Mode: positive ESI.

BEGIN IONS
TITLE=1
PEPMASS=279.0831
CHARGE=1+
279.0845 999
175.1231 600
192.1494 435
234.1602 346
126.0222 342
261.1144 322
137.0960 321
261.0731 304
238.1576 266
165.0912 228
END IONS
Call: Precursor loses H2O to 261.0731. Low-mass fragments fit 137.0960 C9H13O+. No confident formula. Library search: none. RT = 2.2 min

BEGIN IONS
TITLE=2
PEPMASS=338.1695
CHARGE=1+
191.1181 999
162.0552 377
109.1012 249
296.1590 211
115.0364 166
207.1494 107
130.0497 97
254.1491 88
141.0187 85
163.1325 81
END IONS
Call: Precursor loses C2H2O to 296.1590. Low-mass fragments fit 163.1325 C8H19O3+, 141.0187 C6H5O4+, 130.0497 C5H8NO3+, 109.1012 C8H13+. No confident formula. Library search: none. RT = 2.2 min

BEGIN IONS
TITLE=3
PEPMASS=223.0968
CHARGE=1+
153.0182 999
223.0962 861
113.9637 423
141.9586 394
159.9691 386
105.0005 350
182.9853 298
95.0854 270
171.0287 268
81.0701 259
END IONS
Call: Tentative composition C12H15O4+. Another ion of the same compound would help confirm this. RT = 2.3 min

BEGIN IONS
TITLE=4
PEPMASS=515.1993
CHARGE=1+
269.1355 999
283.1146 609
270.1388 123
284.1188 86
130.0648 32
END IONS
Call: No confident formula. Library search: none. RT = 2.1 min

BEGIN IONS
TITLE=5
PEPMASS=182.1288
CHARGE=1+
182.1288 999 precursor
139.0740 120 C6H9N3O+•
126.0662 106 C5H8N3O+
140.0819 59 C6H10N3O+
61.0401 24
106.0368 20
112.1122 16 C7H14N+
121.1013 14
139.0516 13
127.0694 9
END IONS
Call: Ion C9H16N3O+, likely [M+H]+ of C9H15N3O; structure open. Estimated probability 0.86. RT = 2.1 min

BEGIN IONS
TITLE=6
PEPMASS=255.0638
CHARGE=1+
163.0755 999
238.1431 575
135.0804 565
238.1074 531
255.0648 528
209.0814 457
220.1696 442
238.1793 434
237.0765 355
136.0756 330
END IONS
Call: Tentative composition C15H11O4+. May be an in-source fragment. Much of the strong signal is not assigned to this ion. RT = 2.2 min

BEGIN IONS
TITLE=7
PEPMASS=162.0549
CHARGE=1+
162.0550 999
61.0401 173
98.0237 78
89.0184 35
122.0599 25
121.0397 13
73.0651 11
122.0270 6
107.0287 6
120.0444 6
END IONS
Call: The ion is C9H8NO2+. Another ion of the same compound would help confirm this. RT = 2.3 min

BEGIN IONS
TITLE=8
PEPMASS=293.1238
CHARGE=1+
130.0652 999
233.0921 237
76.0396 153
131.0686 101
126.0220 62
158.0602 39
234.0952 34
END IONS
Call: Ranked ion formulas (unconfirmed): C13H17N4O4+ (score 0.57, explains 81%). The first would be C13H16N4O4 as [M+H]+. Under C13H17N4O4+: fragment formulas: 233.0921 C12H13N2O3+, 130.0652 C9H8N+, 76.0396 C2H6NO2+. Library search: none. RT = 2.1 min

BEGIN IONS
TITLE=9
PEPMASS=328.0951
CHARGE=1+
164.0376 999 C5H10NO3S+
122.0270 593 C3H8NO2S+
148.0393 431 C8H6NO2+
146.0272 71 C5H8NO2S+
165.0407 60
118.0319 44 C4H8NOS+
149.0432 40
149.0959 28
76.0218 26
107.0856 24
END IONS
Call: Ion C13H18N3O5S+, likely [M+NH4]+ of C13H14N2O5S; structure open. Another ion of the same compound would help confirm this. Estimated probability 0.77. RT = 2.3 min

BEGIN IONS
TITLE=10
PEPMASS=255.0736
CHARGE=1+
255.0739 999 precursor
120.0444 383 C7H6NO+
105.0336 135 C7H5O+
215.0717 88
151.0738 75
219.1381 74
237.1477 71
131.0489 67 C9H7O+
210.1125 53
194.0805 50
END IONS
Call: Tentative composition C12H12N2NaO3+. Another ion of the same compound would help confirm this. Estimated probability 0.84. RT = 2.1 min

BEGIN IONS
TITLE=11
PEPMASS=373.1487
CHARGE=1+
197.1171 999 C11H17O3+
198.1206 134
113.0597 121 C6H9O2+
179.1067 93 C11H15O2+
83.0492 56 C5H7O+
137.0960 56 C9H13O+
163.1120 34
141.0545 21
END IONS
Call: Ion C17H25O9+, likely [M+H]+ of C17H24O9; structure open. Estimated probability 0.81. RT = 2.2 min.
Candidates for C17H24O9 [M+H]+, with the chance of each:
11% Glycosylatelactone A, CCc1c(OC2OC(C(=O)O)C(O)C(O)C2O)cc(C(C)CC)oc1=O
89% none of these

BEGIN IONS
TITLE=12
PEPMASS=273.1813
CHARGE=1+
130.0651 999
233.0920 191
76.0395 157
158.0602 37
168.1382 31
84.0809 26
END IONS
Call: Ranked ion formulas (unconfirmed): C13H25N2O4+ (score 0.51, explains 71%). The first would be C13H24N2O4 as [M+H]+. Under C13H25N2O4+: fragments: 130.0651 C9H8N+, 76.0395 C2H6NO2+. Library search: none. RT = 2.1 min

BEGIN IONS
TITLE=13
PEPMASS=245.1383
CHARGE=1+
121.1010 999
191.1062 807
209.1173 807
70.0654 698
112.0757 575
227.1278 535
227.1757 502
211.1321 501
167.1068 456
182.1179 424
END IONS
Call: Precursor loses H2O to 227.1278, 2 H2O to 209.1173, 3 H2O to 191.1062. Low-mass fragments fit 121.1010 C9H13+, 112.0757 C6H10NO+, 70.0654 C4H8N+. No confident formula. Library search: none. RT = 2.2 min

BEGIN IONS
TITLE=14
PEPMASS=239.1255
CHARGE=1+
220.1334 999
239.1250 971 precursor
85.0649 430 C5H9O+
105.0335 397 C7H5O+
113.0596 299 C6H9O2+
221.1373 190
121.1011 150 C9H13+
181.1221 108 C11H17O2+
180.0655 104
81.0700 101 C6H9+
END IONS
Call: Tentative composition C11H20NaO4+. This spectrum alone may not be enough to confirm it. Estimated probability 0.73. RT = 2.3 min

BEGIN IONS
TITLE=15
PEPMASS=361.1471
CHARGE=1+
185.1150 999 C8H18NaO3+
361.1466 429 precursor
109.1011 131 C8H13+
167.1064 117 C10H15O2+
186.1178 116
124.0868 113
110.0714 92
70.0656 91
126.0223 90
213.1234 52
END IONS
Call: Ion C14H26NaO9+, likely [M+Na]+ of C14H26O9; structure open. Class: Organooxygen compounds. Another ion of the same compound would help confirm this. Estimated probability 0.90. RT = 2.2 min

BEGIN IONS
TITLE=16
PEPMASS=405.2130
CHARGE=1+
175.1481 999 C13H19+
133.1012 452 C10H13+
193.1587 324 C13H21O+
119.0855 261 C9H11+
211.1696 234 C13H23O2+
148.0040 191
176.1512 156
135.1169 141 C10H15+
123.1166 119 C9H15+
229.0870 102
END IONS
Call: Ion C19H33O9+, likely [M+H]+ of C19H32O9; structure open. Estimated probability 0.84. RT = 2.2 min

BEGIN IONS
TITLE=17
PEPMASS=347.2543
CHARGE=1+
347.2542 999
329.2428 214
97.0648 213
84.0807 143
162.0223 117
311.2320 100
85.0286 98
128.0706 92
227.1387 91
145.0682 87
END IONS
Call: Precursor loses H2O to 329.2428. Ranked ion formulas (unconfirmed): C17H35N2O5+ (score 0.66, explains 67%). The first would be C17H34N2O5 as [M+H]+. Under C17H35N2O5+: peaks explained: 329.2428 C17H33N2O4+, 311.2320 C17H31N2O3+, 128.0706 C6H10NO2+, 97.0648 C6H9O+, 85.0286 C4H5O2+, 84.0807 C5H10N+. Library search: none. RT = 2.1 min

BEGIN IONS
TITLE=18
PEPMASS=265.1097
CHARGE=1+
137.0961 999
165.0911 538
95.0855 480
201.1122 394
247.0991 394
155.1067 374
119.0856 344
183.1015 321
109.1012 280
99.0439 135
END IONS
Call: Precursor loses H2O to 247.0991. Ranked ion formulas (unconfirmed): C11H21O5S+ (score 0.84, explains 83%); C14H18ClN2O+ (score 0.16, explains 57%). The first would be C11H20O5S as [M+H]+. Under C11H21O5S+: fragments: 247.0991 C11H19O4S+, 201.1122 C10H17O4+, 183.1015 C10H15O3+, 165.0911 C10H13O2+, 155.1067 C9H15O2+, 137.0961 C9H13O+, 119.0856 C9H11+, 109.1012 C8H13+, 99.0439 C5H7O2+, 95.0855 C7H11+. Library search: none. RT = 2.1 min

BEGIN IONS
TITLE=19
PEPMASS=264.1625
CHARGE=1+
247.1361 999 C12H23O3S+
133.1012 482 C10H13+
85.0640 394 C5H9O+
187.1151 326 C10H19OS+
151.1118 296 C10H15O+
109.1012 256 C8H13+
71.0486 250 C4H7O+
264.1626 230 precursor
201.0941 181 C10H17O2S+
169.1225 175 C10H17O2+
END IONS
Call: Tentative composition C12H26NO3S+. Estimated probability 0.65. RT = 2.2 min

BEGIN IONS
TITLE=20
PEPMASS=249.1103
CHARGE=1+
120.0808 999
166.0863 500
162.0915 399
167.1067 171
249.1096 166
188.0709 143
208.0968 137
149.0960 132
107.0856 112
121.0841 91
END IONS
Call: Low-mass fragments fit 149.0960 C10H13O+, 120.0808 C8H10N+, 107.0856 C8H11+. No confident formula. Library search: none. RT = 2.2 min

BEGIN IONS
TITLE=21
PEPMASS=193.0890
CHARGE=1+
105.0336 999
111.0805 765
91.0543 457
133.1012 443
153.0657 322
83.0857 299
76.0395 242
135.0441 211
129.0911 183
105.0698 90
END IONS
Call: Low-mass fragments fit 129.0911 C7H13O2+, 83.0857 C6H11+. No confident formula. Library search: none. RT = 2.2 min

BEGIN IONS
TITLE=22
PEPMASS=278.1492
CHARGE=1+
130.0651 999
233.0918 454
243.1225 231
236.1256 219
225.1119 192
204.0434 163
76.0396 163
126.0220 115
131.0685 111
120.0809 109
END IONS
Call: Precursor loses C2H7N to 233.0918. Low-mass fragments fit 130.0651 C9H8N+, 120.0809 C8H10N+, 76.0396 C2H6NO2+. No confident formula. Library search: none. RT = 2.1 min

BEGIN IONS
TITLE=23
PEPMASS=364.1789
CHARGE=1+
364.1790 999 precursor
143.0525 351 C7H11OS+
287.0942 293 C13H19O5S+
137.0596 267 C8H9O2+
85.0286 192 C4H5O2+
113.0595 178 C6H9O2+
60.0813 163 C3H10N+
115.0574 105 C6H11S+
161.0634 97 C7H13O2S+
130.0862 92 C6H12NO2+
END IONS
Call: Tentative composition C16H30NO6S+. Estimated probability 0.51. RT = 2.1 min

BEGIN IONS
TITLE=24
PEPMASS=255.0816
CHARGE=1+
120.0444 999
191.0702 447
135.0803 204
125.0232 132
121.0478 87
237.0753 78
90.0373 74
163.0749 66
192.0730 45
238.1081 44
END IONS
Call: Low-mass fragments fit 135.0803 C9H11O+, 125.0232 C6H5O3+. No confident formula. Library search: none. RT = 2.3 min

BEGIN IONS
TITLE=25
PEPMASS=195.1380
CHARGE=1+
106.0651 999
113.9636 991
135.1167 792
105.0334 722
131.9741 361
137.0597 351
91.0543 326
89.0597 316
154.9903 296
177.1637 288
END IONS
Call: Ion C12H19O2+, likely [M+H]+ of C12H18O2; structure open. RT = 2.2 min

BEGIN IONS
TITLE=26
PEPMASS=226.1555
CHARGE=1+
84.0558 999 C3H6N3+
226.1553 982 precursor
163.0025 105
208.1451 70 C11H18N3O+
144.9917 58
121.1013 54 C9H13+
83.0857 54 C6H11+
84.9597 53
186.0183 52
186.1127 45
END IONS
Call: Ion C11H20N3O2+, likely [M+H]+ of C11H19N3O2; structure open. Estimated probability 0.79. RT = 2.3 min.
Candidates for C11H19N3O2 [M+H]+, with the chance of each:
17% CC(C)=CCCC(C(=O)O)C1CNC(N)=N1
5% CC1CCCC(C2CNC(N)=N2)C(=O)OC1
78% none of these

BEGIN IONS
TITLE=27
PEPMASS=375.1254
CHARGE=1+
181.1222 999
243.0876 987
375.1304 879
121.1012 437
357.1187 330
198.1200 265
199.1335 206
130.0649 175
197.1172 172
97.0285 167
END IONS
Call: Low-mass fragments fit 130.0649 C9H8N+, 121.1012 C9H13+, 97.0285 C5H5O2+. No confident formula. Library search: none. RT = 2.1 min

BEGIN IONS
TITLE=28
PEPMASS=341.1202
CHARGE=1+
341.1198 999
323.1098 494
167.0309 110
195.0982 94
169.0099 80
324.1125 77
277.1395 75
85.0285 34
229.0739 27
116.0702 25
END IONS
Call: Precursor loses H2O to 323.1098. Low-mass fragments fit 116.0702 C5H10NO2+, 85.0285 C4H5O2+. No confident formula. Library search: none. RT = 2.3 min

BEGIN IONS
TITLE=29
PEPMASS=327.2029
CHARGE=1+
327.2032 999 precursor
222.1601 402 C12H20N3O+
285.1914 220 C13H25N4O3+
70.0654 196 C4H8N+
100.1120 180 C6H14N+
170.1286 103 C8H16N3O+
309.1917 85 C15H25N4O3+
116.0706 79 C5H10NO2+
164.0378 74
223.1635 73
END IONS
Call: Ion C15H27N4O4+, likely [M+H]+ of C15H26N4O4; structure open. Class: Carboxylic acids and derivatives. Estimated probability 0.89. RT = 2.2 min

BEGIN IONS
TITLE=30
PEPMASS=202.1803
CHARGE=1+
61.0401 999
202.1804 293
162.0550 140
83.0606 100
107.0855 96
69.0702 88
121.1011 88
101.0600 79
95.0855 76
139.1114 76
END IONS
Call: Tentative composition C11H24NO2+. Much of the strong signal is not assigned to this ion. RT = 2.2 min

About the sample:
Organism or sample type: Rattus norvegicus
MS platform: Q Exactive
Preparation in this study: Thermo Q Exactive, C18 reversed-phase UHPLC, positive polarity LC-MS/MS, 5 uL injection.
Method: C18 RP-UHPLC, Q Exactive, positive mode
Material: urine
Repository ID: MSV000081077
